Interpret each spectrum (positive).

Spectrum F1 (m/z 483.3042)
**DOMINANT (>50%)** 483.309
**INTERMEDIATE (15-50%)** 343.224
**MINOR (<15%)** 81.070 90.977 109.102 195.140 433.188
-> Fragments with one fitting formula: 109.102 C8H13+, 81.070 C6H9+. Retention 7.9 min.

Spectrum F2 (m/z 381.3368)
**DOMINANT (>50%)** 81.070 [C6H9+] 95.086 [C7H11+] 109.101 [C8H13+] 363.326 [C24H43O2+ loss of H2O]
**INTERMEDIATE (15-50%)** 83.086 [C6H11+] 97.101 [C7H13+] 123.117 [C9H15+] 137.133 [C10H17+]
**MINOR (<15%)** 79.054 [C6H7+] 85.065 [C5H9O+] 85.101 93.070 [C7H9+] 97.065 [C6H9O+] 107.086 [C8H11+] 111.117 [C8H15+] 113.096 [C7H13O+] 119.086 121.101 [C9H13+] 127.076 133.101 135.117 [C10H15+] 141.128 147.117 [C11H15+] 149.133 [C11H17+] 151.148 [C11H19+] 161.133 163.148 [C12H19+] 165.164 175.148 179.143 [C12H19O+] 223.205 279.268 317.321 [C23H41+ loss of CH2O2 + H2O] 327.304 335.331 345.316 [C24H41O+ loss of 2 H2O]
-> Tentatively the lipid FA 24:1;O2 (C24H46O4, [M+H-H2O]+). Confidence 0.67. Retention 8.2 min.

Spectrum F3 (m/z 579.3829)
**DOMINANT (>50%)** 133.065 [C9H9O+] 203.143 [C14H19O+]
**MINOR (<15%)** 95.086 [C7H11+] 100.099 100.888 105.070 [C8H9+] 109.101 113.096 119.086 [C9H11+] 123.081 131.086 133.101 [C10H13+] 137.096 [C9H13O+] 139.112 143.085 [C11H11+] 145.101 147.117 157.101 [C12H13+] 170.109 171.116 [C13H15+] 172.083 173.097 185.133 [C14H17+] 191.143 [C13H19O+] 197.133 199.111 211.844 215.144 [C15H19O+] 474.924 543.133 561.373 [C40H49O2+ loss of H2O]
-> [M+H]+ of C40H50O3; a weak lead is CC(C=CC=C(C)C=CC1=C(C)C(=O)CCC1(C)C)=CC=CC=C(C=O)C=CC=C(C)C=CC1=C(C)C(=O)CCC1(C)C or something close to it. Likely class: Prenol lipids. Confidence 0.51. Retention 8.2 min.

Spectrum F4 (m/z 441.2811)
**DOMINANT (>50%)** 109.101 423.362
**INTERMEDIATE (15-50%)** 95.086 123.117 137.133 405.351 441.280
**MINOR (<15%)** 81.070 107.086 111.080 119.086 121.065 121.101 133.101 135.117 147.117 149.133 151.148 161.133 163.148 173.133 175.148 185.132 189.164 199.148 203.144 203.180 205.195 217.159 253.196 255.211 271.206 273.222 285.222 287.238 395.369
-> Fragments with one fitting formula: 173.133 C13H17+, 163.148 C12H19+, 161.133 C12H17+, 151.148 C11H19+, 149.133 C11H17+, 147.117 C11H15+, 137.133 C10H17+, 135.117 C10H15+, 123.117 C9H15+, 121.101 C9H13+, 119.086 C9H11+, 111.080 C7H11O+, 109.101 C8H13+, 107.086 C8H11+, 95.086 C7H11+, 81.070 C6H9+. Retention 8.3 min.

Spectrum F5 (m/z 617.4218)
**DOMINANT (>50%)** 149.096 [C10H13O+] 207.138 [C13H19O2+]
**INTERMEDIATE (15-50%)** 107.086 [C8H11+] 109.101 [C8H13+] 119.085 [C9H11+] 133.101 [C10H13+] 137.060 [C8H9O2+] 147.117 [C11H15+] 179.143 [C12H19O+] 189.127 [C13H17O+]
**MINOR (<15%)** 81.070 [C6H9+] 93.070 [C7H9+] 95.086 [C7H11+] 105.070 [C8H9+] 109.065 [C7H9O+] 111.117 [C8H15+] 121.101 [C9H13+] 123.081 [C8H11O+] 123.117 [C9H15+] 131.086 [C10H11+] 135.080 [C9H11O+] 143.086 [C11H11+] 145.101 [C11H13+] 147.081 [C10H11O+] 157.101 [C12H13+] 159.117 [C12H15+] 161.096 [C11H13O+] 161.133 [C12H17+] 163.112 [C11H15O+] 165.128 [C11H17O+] 167.107 [C10H15O2+] 171.117 [C13H15+] 189.164 [C14H21+] 197.133 [C15H17+] 211.148 [C16H19+] 233.154 [C15H21O2+]
-> Ion formula probably C40H57O5+. Another ion of the same compound would help confirm this. Confidence 0.70. Retention 8.3 min.

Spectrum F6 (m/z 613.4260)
**DOMINANT (>50%)** 133.065 [C9H9O+] 157.101 [C12H13+] 203.143 [C14H19O+]
**INTERMEDIATE (15-50%)** 81.070 [C6H9+] 93.070 [C7H9+] 95.086 [C7H11+] 105.070 [C8H9+] 107.086 [C8H11+] 111.080 [C7H11O+] 119.086 [C9H11+] 121.101 [C9H13+] 133.101 [C10H13+] 137.096 [C9H13O+] 139.112 [C9H15O+] 143.086 [C11H11+] 145.101 [C11H13+] 147.117 [C11H15+] 159.117 [C12H15+] 169.101 [C13H13+] 171.117 [C13H15+] 175.112 [C12H15O+] 183.117 [C14H15+] 189.128 [C13H17O+] 197.133 [C15H17+] 207.138 [C13H19O2+] 209.133 [C16H17+] 215.144 [C15H19O+] 405.279 [C28H37O2+]
**MINOR (<15%)** 109.065 [C7H9O+] 109.101 [C8H13+] 123.080 [C8H11O+] 161.096 [C11H13O+] 185.133 [C14H17+] 191.143 [C13H19O+] 199.148 [C15H19+] 217.159 [C15H21O+]
-> Ion formula probably C41H57O4+. Likely class: Prenol lipids. Confidence 0.80. Retention 8.4 min.

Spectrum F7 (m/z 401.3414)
**DOMINANT (>50%)** 401.341 [C27H45O2+ precursor]
**INTERMEDIATE (15-50%)** 81.070 [C6H9+] 95.086 [C7H11+] 383.330
**MINOR (<15%)** 79.055 [C6H7+] 83.086 [C6H11+] 91.003 93.070 [C7H9+] 97.101 [C7H13+] 105.070 [C8H9+] 107.085 [C8H11+] 109.064 [C7H9O+] 109.101 [C8H13+] 111.117 [C8H15+] 115.095 119.085 [C9H11+] 121.101 [C9H13+] 123.117 [C9H15+] 128.953 133.101 [C10H13+] 135.116 [C10H15+] 145.101 [C11H13+] 147.116 [C11H15+] 157.101 [C12H13+] 159.117 [C12H15+] 167.209 171.117 [C13H15+] 175.111 [C12H15O+] 221.132 233.131 247.147 253.195 312.299 343.245 365.320 [C27H41+ loss of 2 H2O]
-> Composition C27H45O2+; not identified further. Likely class: Steroids and steroid derivatives. Confidence 1.00. Retention 8.5 min.

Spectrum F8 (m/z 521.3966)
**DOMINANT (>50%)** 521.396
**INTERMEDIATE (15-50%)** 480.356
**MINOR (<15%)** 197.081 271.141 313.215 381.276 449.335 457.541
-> Ion formula probably C33H54NaO3+. Retention 8.6 min.

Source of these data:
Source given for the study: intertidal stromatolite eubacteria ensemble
MS platform: Q Exactive
Preparation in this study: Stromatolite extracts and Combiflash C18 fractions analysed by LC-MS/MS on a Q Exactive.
Setting: intertidal pool
Study: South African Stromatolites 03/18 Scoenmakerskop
